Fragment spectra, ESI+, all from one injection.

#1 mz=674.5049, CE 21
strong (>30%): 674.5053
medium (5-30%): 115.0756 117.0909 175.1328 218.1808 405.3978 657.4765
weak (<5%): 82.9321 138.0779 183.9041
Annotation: [M+NH4]+ of C33H68O12, probably PPG (11), CC(O)COC(C)COC(C)COC(C)COC(C)COC(C)COC(C)COC(C)COC(C)COC(C)COC(C)CO. This scan alone may not settle the call. (p = 0.76). Observed at 2.6 min.
Annotated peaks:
- 674.5053 = C33H72NO12+ precursor
- 657.4765 = C33H69O12+ (loss of NH3)
- 175.1328 = C9H19O3+
- 117.0909 = C6H13O2+
- 115.0756 = C6H11O2+
Candidates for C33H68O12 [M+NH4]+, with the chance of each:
- 76% PPG (11), CC(O)COC(C)COC(C)COC(C)COC(C)COC(C)COC(C)COC(C)COC(C)COC(C)COC(C)CO
- 24% none of these

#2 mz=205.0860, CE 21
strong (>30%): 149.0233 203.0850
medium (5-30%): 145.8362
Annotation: Tentative composition C12H13O3+. Observed at 2.6 min.

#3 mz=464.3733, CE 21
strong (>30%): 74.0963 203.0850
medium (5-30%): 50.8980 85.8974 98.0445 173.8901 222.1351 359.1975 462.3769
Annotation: Tentative composition C28H50NO4+. Observed at 2.6 min.

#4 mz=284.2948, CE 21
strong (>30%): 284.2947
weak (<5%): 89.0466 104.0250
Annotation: Tentative composition C18H38NO+. This scan alone may not settle the call. Observed at 2.6 min.

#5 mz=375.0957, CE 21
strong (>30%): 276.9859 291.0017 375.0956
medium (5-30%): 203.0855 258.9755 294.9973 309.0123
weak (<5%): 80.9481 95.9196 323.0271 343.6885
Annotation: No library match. Formula candidates: C20H24BrO2+, score 0.16. Observed at 2.6 min.

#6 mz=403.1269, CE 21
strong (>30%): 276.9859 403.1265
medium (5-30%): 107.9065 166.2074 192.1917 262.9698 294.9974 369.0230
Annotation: Reads as metal adduct ion. (p = 0.58). Observed at 2.6 min.

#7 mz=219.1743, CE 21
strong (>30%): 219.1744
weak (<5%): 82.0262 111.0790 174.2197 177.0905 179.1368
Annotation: Tentative composition C15H23O+. Observed at 2.6 min.

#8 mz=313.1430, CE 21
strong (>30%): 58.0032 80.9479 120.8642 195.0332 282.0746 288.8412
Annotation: Tentative composition C19H21O4+. This scan alone may not settle the call. Much of the strong signal is not assigned to this ion. Observed at 2.6 min.

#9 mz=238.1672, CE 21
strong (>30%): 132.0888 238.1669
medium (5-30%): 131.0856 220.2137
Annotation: The ion is C18H21+. The selected precursor is its M+1 isotope peak. Observed at 2.6 min.

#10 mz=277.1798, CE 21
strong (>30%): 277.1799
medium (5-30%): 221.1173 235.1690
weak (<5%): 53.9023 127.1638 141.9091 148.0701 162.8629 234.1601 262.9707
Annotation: Tentative composition C17H25O3+. Observed at 2.6 min.

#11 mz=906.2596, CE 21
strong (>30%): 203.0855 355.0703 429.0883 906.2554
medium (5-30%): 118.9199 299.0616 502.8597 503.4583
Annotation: Reads as siloxane background ion. (p = 0.95). Observed at 2.6 min.

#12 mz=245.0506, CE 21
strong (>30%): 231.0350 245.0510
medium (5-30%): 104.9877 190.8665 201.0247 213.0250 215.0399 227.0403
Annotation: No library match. Formula candidates: C10H14ClN2OS+, score 0.42; C9H14N2O2PS+, score 0.22. Mass differences fit CH4O to 213.0250. Observed at 2.6 min.

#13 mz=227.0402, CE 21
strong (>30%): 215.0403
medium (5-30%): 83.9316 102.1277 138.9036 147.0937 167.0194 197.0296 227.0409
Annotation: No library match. No confident formula. Mass differences fit CH2O to 197.0296. Observed at 2.6 min.

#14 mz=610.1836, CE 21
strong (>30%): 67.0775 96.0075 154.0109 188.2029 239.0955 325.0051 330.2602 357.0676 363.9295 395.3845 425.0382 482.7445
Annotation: Reads as siloxane background ion. This scan alone may not settle the call. (p = 0.93). Observed at 2.6 min.

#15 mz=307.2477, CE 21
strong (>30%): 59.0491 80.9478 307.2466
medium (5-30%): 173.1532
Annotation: C16H35O5+; most likely C16H34O5 as [M+H]+. No structure assigned. This scan alone may not settle the call. (p = 0.90). Observed at 2.6 min.
Annotated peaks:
- 307.2466 = C16H35O5+ precursor
- 173.1532 = C10H21O2+
- 59.0491 = C3H7O+
Candidates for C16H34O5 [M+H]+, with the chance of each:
- 28% 3-[3-[3-(3-butoxypropoxy)propoxy]propoxy]propan-1-ol, CCCCOCCCOCCCOCCCOCCCO
- 20% CCCCOCC(C)OCC(C)OCC(C)OCC(C)O
- 5% 2-[2-[2-(2-butoxypropoxy)propoxy]propoxy]propan-1-ol, CCCCOC(C)COC(C)COC(C)COC(C)CO
- 47% none of these

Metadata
Sample origin: Homo sapiens; human cytomegalovirus
Mass spectrometer: Thermo Orbitrap Exploris 240
Preparation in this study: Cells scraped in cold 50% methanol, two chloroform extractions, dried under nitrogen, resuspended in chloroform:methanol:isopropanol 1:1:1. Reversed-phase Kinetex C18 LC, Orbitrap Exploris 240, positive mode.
Time: 72 hours post infection
Method: positive mode, reversed phase C18
Strain: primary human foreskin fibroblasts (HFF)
Treatment: HCMV infection with vehicle (water)
Material: cultured primary fibroblast cells
Project: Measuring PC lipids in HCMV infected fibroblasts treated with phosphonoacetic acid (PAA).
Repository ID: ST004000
